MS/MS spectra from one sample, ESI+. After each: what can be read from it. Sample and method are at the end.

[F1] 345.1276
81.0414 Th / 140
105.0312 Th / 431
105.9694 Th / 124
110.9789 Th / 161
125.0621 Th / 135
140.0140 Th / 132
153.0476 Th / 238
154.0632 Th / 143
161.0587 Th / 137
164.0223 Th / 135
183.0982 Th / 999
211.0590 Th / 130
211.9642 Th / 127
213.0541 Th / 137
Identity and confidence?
No confident match or formula. Elutes at 1.3 min.

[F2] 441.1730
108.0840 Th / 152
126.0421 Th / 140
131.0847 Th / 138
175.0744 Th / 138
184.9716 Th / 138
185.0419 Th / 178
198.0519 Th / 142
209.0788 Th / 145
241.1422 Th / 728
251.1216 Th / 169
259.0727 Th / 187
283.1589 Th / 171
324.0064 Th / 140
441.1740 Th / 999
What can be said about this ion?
Fragments with one fitting formula: 131.0847 C10H11+. Elutes at 2.7 min.

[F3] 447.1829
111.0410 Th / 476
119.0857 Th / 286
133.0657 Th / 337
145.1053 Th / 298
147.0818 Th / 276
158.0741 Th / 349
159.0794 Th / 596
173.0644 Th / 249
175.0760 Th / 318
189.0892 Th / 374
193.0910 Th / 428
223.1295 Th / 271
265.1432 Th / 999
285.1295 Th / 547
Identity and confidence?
Losses from the precursor: C6H10O5 to 285.1295. Fragments with one fitting formula: 119.0857 C9H11+. Elutes at 2.9 min.

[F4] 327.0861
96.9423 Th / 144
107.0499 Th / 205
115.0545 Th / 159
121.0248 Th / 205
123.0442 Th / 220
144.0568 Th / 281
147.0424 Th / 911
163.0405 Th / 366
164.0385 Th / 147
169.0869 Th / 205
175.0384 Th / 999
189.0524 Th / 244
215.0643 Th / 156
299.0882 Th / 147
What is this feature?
Ion formula C18H15O6+; adduct and structure open. Some main peaks are unassigned, so the spectrum may be mixed. Elutes at 3.0 min.

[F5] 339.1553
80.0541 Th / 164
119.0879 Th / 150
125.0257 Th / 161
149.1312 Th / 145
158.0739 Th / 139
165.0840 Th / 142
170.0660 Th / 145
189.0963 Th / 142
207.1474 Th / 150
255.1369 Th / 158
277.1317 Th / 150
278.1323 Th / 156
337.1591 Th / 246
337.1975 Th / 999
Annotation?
Ion formula probably C19H24NaO4+. This ion alone may not settle the call. Some main peaks are unassigned, so the spectrum may be mixed. Elutes at 3.7 min.

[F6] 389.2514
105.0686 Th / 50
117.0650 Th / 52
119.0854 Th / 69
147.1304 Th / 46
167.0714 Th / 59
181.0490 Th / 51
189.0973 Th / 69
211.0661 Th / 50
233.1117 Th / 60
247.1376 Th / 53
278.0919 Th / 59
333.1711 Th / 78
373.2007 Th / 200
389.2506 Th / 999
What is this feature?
Fragments with one fitting formula: 119.0854 C9H11+, 117.0650 C4H9N2O2+. Elutes at 3.8 min.

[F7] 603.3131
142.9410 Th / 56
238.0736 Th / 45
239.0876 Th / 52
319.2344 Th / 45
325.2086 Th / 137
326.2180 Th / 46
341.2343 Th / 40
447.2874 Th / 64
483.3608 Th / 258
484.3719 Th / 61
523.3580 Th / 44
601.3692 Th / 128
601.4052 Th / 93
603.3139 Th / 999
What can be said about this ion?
Losses from the precursor: SO3 to 523.3580. Elutes at 6.9 min.

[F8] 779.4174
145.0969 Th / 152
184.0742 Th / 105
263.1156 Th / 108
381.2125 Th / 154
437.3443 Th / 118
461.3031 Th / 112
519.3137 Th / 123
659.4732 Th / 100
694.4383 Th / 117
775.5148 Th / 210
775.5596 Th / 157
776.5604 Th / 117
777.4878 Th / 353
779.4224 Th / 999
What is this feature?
Fragments with one fitting formula: 145.0969 C6H13N2O2+. Elutes at 7.0 min.

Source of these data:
Source given for the study: Homo sapiens
Mass spectrometer: maXis
Preparation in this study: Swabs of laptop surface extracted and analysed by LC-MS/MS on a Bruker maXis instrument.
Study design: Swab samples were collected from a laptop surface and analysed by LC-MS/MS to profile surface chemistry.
Sample metadata: material: laptop surface swab; setting: laptop surface
Project: laptop v3
